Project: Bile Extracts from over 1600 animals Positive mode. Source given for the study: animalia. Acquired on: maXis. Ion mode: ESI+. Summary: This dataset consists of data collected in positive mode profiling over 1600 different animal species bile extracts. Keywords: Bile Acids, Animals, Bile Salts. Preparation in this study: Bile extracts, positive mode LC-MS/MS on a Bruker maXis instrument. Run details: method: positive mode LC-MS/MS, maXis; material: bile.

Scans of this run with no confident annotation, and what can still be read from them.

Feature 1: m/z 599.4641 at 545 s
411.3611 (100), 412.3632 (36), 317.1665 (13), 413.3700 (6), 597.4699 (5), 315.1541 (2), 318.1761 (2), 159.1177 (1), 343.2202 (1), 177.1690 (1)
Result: Best ion formula, uncertain: C36H64NaO5+. A better scan would help confirm this. Estimated probability 0.72.

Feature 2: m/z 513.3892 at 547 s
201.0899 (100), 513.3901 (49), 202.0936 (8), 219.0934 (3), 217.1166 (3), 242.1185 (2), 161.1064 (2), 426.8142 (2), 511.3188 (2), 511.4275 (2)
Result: Ranked ion formulas (unconfirmed): C28H53N2O6+ (65% of fragment height).

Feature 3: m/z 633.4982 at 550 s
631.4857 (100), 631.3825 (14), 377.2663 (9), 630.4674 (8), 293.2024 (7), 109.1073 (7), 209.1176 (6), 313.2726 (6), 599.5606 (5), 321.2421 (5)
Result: Best ion formula, uncertain: C37H68NaO6+. The selected precursor is its M+2 isotope peak. Estimated probability 0.52.

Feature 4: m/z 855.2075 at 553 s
855.2079 (100, C42H40NaO18+ (precursor)), 355.0708 (3), 356.0732 (3), 357.0699 (2), 299.0558 (2), 372.1010 (1), 223.0717 (1, C13H12NaO2+), 300.0637 (1, C16H12O6+•), 359.0261 (1, C13H11O12+), 853.6191 (1)
Result: Best ion formula, uncertain: C42H40NaO18+. A better scan would help confirm this. Estimated probability 0.80.

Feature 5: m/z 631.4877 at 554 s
317.1707 (100, C17H26NaO4+), 631.4839 (36, C37H68NaO6+ (precursor)), 629.4745 (28), 318.1743 (19), 629.3741 (8), 319.2224 (5, C18H32NaO3+), 319.1800 (4), 375.2509 (4), 315.1572 (3), 629.3073 (3)
Result: Best ion formula, uncertain: C37H68NaO6+.

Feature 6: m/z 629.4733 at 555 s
317.1710 (100, C17H26NaO4+), 629.4661 (26), 318.1737 (17), 627.4335 (4), 345.1999 (4), 319.1858 (4), 315.1529 (3), 319.2142 (3), 316.1525 (2), 317.0501 (1)
Result: Best ion formula, uncertain: C37H66NaO6+.

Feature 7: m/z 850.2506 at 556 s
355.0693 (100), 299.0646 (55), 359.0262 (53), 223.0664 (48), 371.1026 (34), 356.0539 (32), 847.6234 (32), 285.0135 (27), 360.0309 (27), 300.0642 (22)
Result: Reads as siloxane background ion. A better scan would help confirm this. Estimated probability 0.93.

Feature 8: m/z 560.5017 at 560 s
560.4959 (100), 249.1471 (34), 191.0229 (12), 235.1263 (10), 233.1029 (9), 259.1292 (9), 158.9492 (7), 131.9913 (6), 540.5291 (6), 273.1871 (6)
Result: Ion formula C34H67NNaO3+; adduct and structure open. Another ion of the same compound would help confirm this.

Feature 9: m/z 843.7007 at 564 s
433.3413 (100, C29H46NaO+), 451.3511 (27, C29H48NaO2+), 434.3431 (27), 452.3557 (9), 474.3649 (7), 841.5829 (6), 451.2865 (4), 435.3575 (4), 841.6331 (3), 434.2568 (3)
Result: Best ion formula, uncertain: C58H92NaO2+. Estimated probability 0.85.

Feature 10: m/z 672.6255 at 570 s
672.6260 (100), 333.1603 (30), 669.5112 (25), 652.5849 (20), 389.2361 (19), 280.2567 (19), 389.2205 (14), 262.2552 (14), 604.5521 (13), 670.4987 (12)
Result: Ion formula C42H83NNaO3+; adduct and structure open. Another ion of the same compound would help confirm this.

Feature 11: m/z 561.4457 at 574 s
249.1456 (100, C13H22NaO3+), 561.4416 (26, C33H62NaO5+ (precursor)), 559.4314 (13), 250.1536 (12), 559.5243 (7), 237.1093 (6, C11H18NaO4+), 195.0640 (5), 217.1054 (5), 209.1240 (5), 559.4731 (5)
Result: Best ion formula, uncertain: C33H62NaO5+. A better scan would help confirm this. Estimated probability 0.51.

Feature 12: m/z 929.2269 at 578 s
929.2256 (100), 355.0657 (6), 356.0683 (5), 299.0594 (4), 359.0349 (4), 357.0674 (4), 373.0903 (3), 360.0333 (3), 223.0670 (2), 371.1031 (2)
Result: Reads as siloxane background ion. Estimated probability 0.95.

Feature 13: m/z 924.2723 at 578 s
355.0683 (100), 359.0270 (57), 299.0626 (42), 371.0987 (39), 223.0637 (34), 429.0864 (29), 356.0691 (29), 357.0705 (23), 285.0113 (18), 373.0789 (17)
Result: Reads as siloxane background ion. Estimated probability 0.95.

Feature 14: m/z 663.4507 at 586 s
495.2626 (100, C30H40O4P+), 551.3259 (44, C34H48O4P+), 439.1990 (42), 496.2617 (32), 552.3295 (21), 607.3913 (20, C38H56O4P+ (loss of C4H8)), 608.3942 (10, C38H57O4P+•), 383.1403 (10, C22H24O4P+), 440.2047 (9), 663.4501 (7, C42H64O4P+ (precursor))
Result: Likely Tris(2,4-di-tert-butylphenyl)phosphate, CC(C)(C)c1ccc(OP(=O)(Oc2ccc(C(C)(C)C)cc2C(C)(C)C)Oc2ccc(C(C)(C)C)cc2C(C)(C)C)c(C(C)(C)C)c1 (C42H63O4P, [M+H]+). Estimated probability 0.82.
Structure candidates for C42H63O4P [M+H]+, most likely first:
Tris(2,4-di-tert-butylphenyl)phosphate, CC(C)(C)c1ccc(OP(=O)(Oc2ccc(C(C)(C)C)cc2C(C)(C)C)Oc2ccc(C(C)(C)C)cc2C(C)(C)C)c(C(C)(C)C)c1: 82%
something else: 18%

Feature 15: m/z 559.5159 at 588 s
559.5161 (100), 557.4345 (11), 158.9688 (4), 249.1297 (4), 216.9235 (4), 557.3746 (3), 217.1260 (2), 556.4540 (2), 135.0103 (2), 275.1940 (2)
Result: Reads as inorganic or metal-containing ion. A better scan would help confirm this. Estimated probability 0.75.

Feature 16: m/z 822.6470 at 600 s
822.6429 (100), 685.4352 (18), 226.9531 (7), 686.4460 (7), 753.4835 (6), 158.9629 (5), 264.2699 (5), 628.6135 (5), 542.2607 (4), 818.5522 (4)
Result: Best ion formula, uncertain: C46H89NNaO9+. A better scan would help confirm this.

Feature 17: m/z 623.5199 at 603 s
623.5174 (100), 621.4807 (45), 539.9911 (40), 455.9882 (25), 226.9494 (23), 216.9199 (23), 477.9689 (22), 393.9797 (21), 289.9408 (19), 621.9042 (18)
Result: Best ion formula, uncertain: C38H71O6+. A better scan would help confirm this.

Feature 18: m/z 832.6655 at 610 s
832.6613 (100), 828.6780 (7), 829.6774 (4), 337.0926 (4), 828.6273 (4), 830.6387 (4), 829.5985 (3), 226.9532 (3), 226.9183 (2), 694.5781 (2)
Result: Best ion formula, uncertain: C48H91NNaO8+. Another ion of the same compound would help confirm this.

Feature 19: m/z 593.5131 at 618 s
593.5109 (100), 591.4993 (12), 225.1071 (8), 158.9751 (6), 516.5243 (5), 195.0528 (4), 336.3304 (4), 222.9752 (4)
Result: Best ion formula, uncertain: C37H69O5+.

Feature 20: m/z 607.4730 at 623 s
209.0816 (100, C11H13O4+), 607.4671 (79, C40H63O4+ (precursor)), 209.0359 (11), 605.5435 (10), 210.0694 (8), 605.4413 (7), 135.0184 (7), 604.5273 (6), 325.2131 (6), 605.3997 (6)
Result: Best ion formula, uncertain: C40H63O4+. A better scan would help confirm this. Estimated probability 0.75.

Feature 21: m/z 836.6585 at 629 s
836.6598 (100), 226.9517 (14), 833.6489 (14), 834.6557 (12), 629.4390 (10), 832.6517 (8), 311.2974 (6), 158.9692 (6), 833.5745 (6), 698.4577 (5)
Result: Ion formula C47H91NNaO9+; adduct and structure open. Another ion of the same compound would help confirm this.

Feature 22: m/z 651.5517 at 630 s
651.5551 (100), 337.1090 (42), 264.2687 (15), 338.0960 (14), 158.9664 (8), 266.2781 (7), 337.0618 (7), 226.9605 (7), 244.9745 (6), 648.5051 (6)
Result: Best ion formula, uncertain: C40H75O6+. A better scan would help confirm this.

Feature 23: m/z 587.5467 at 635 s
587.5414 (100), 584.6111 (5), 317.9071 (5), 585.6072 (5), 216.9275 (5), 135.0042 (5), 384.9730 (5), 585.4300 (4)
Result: Reads as inorganic or metal-containing ion. A better scan would help confirm this. Estimated probability 0.78.

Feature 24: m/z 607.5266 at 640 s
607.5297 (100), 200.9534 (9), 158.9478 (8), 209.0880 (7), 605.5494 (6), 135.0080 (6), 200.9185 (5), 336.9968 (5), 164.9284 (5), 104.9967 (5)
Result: Reads as inorganic or metal-containing ion. A better scan would help confirm this. Estimated probability 0.73.

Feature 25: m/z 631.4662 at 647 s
233.0779 (100, C11H14NaO4+), 631.4682 (44, C40H64NaO4+ (precursor)), 234.0828 (10), 226.9538 (3), 233.0034 (2), 215.0734 (1), 234.0407 (1), 628.6099 (1), 235.0866 (1), 233.1226 (1)
Result: C40H64NaO4+; most likely C40H64O4 as [M+Na]+. No structure assigned. Estimated probability 0.71.
Structure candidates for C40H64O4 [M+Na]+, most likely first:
CCC(CCC(C)C1CCC2C3CCC4CC(OC(=O)CCc5ccc(OC)c(OC)c5)CCC4(C)C3CCC12C)C(C)C (in silico): 14%
something else: 86%

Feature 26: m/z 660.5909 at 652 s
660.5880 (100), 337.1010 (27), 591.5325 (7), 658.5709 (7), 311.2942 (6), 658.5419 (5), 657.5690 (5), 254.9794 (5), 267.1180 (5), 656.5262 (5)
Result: Best ion formula, uncertain: C40H79NNaO4+. A better scan would help confirm this.

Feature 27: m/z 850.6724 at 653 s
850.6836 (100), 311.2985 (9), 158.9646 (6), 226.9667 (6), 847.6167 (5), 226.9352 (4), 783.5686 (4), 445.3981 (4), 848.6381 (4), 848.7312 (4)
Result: Best ion formula, uncertain: C50H93NO7P+. A better scan would help confirm this.

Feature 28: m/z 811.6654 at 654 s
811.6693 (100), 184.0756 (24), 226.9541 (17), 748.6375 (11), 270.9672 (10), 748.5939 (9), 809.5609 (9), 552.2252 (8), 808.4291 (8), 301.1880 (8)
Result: Tentatively the lipid SM 42:3;O2 (C47H91N2O6P, [M+H]+).

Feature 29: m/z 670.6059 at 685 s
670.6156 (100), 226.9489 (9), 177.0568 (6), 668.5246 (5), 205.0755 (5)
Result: Best ion formula, uncertain: C42H81NNaO3+. Another ion of the same compound would help confirm this.

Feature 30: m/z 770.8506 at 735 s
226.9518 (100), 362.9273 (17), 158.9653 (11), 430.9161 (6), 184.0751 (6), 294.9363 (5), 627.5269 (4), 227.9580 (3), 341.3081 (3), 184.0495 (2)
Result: Probably not a sample metabolite as such: salt cluster ion, C11H7O18F6Na10+. A better scan would help confirm this. Estimated probability 0.88.

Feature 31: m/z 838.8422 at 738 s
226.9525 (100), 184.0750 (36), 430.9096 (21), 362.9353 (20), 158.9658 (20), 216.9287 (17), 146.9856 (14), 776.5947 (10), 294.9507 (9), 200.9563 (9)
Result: Probably not a sample metabolite as such: salt cluster ion, C12H8O20F6Na11+. A better scan would help confirm this. Estimated probability 0.88.
